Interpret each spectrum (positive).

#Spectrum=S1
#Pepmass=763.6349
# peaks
763.6368,"100" <C42H88N2O7P+ (precursor)>
430.3329,"13"
344.0038,"6"
185.0745,"20"
184.0728,"64" <C9H12O4+•>
59.0655,"9"
//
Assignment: A weak lead: PC O-34:1, C42H84NO7P, [M+NH4]+. This scan alone may not settle the call. Confidence 0.54. Retention 513 s.

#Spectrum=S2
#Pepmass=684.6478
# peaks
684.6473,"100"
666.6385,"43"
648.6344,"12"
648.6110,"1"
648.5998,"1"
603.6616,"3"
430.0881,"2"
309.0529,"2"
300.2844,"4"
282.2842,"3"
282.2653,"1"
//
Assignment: Mass differences fit H2O to 666.6385. Formula candidates: C42H86NO5+ 0.91. If right, neutral C42H85NO5, [M+H]+. Under C42H86NO5+: assigned ions: 666.6385 C42H84NO4+, 648.6344 C42H82NO3+. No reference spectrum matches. Retention 505 s.

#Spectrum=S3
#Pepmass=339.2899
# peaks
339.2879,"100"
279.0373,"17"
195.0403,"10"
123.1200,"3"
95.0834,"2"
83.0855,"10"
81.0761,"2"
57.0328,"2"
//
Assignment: Small ions: 83.0855 C6H11+, 57.0328 C3H5O+. Formula: undetermined. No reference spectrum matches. Retention 509 s.

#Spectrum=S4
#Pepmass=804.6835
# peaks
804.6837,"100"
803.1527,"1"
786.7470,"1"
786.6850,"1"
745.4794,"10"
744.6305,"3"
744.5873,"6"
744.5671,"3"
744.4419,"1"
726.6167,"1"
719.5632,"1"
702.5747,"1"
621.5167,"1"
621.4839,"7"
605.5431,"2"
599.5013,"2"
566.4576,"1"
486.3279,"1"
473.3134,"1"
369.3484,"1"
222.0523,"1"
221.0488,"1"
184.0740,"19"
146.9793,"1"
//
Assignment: Best ion formula, uncertain: C46H95NO7P+. This scan alone may not settle the call. Retention 516 s.

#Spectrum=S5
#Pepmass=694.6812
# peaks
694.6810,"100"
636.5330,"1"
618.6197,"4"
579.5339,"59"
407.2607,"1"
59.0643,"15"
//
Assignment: Reads as inorganic or metal-containing ion. Confidence 0.80. Retention 523 s.

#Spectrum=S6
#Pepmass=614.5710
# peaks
614.5801,"9" <C37H76NO5+ (precursor)>
579.5355,"100" <C37H71O4+ (loss of H2O + NH3)>
577.6741,"3"
341.3277,"4"
341.3033,"17"
327.2894,"3"
313.2722,"15"
281.0130,"2"
264.2655,"3"
//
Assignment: Best ion formula, uncertain: C37H76NO5+. Another ion of the same compound would help confirm this. Confidence 0.59. Retention 504 s.

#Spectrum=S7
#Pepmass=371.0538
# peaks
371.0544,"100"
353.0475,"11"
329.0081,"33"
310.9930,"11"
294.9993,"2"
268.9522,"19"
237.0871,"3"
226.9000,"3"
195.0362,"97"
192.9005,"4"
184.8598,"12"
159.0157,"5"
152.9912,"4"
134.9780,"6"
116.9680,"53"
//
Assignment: Reads as metal adduct ion. Confidence 0.78. Retention 512 s.

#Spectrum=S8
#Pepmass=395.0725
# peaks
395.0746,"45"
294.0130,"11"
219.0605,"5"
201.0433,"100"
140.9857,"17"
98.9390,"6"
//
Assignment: Formula candidates: C17H19N2O5S2+ 0.43. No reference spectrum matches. Retention 519 s.

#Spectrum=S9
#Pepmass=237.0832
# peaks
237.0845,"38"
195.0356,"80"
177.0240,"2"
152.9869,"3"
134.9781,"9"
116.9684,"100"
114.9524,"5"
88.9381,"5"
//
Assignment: Likely calcium adduct ion: CaC8H21O3S+. Confidence 0.93. Retention 529 s.

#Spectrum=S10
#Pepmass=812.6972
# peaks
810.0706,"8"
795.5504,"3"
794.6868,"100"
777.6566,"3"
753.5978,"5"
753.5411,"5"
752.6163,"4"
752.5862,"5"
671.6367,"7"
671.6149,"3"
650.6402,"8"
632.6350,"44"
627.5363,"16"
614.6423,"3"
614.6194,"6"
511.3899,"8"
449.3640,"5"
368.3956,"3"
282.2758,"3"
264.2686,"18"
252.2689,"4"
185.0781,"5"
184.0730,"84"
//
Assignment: Mass differences fit H2O to 794.6868, C6H12O6 to 632.6350. Formula: undetermined. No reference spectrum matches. Retention 506 s.

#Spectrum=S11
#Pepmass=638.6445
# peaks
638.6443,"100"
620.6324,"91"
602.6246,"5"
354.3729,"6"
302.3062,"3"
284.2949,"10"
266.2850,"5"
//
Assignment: Composition C41H84NO3+; not identified further. Retention 530 s.

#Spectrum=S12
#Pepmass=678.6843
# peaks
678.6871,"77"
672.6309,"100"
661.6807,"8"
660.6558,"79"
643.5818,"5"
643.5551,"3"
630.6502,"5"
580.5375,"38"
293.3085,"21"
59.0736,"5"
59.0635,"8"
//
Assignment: Reads as inorganic or metal-containing ion. Confidence 0.80. Retention 530 s.

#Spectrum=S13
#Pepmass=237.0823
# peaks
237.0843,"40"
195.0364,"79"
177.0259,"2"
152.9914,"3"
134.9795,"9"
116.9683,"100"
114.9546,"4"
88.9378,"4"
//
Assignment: Likely calcium adduct ion: CaC8H21O3S+. Confidence 0.93. Retention 507 s.

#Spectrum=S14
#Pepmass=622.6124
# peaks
622.6120,"16" <C40H80NO3+ (precursor)>
604.6019,"100" <C40H78NO2+ (loss of H2O)>
586.5904,"11"
574.5906,"3"
282.2794,"4" <C18H36NO+>
264.2690,"23" <C18H34N+>
254.2497,"3"
252.2702,"2"
250.2523,"3"
236.2374,"20" <C16H30N+>
//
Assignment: A weak lead: Cer 40:1;O2, C40H79NO3, [M+H]+. Confidence 0.56. Retention 510 s.

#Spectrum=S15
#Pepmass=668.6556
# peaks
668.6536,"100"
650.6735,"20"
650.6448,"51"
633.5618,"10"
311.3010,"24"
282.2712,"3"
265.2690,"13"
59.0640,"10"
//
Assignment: Likely formula C42H85NO4 ([M+H]+, ion C42H86NO4+). Retention 505 s.

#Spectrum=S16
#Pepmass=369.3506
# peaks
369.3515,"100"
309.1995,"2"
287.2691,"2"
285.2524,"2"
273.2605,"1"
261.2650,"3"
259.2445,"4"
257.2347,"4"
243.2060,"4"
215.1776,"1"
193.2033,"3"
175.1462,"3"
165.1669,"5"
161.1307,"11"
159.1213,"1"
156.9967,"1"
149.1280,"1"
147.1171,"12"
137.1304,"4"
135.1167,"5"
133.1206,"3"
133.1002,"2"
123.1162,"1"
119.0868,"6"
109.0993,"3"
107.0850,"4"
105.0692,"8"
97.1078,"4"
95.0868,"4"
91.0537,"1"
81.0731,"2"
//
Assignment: Best ion formula, uncertain: C27H45+. Retention 527 s.

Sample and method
Species named by the depositors: Homo sapiens/Rattus norvegicus
Study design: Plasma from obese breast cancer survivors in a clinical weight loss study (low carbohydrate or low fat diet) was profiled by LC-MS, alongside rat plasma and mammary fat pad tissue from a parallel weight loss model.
Method: QTOF positive mode
Dataset: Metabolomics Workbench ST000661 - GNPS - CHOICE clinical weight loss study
Keywords: Metabolomics Workbench, ST000661, MS analysis
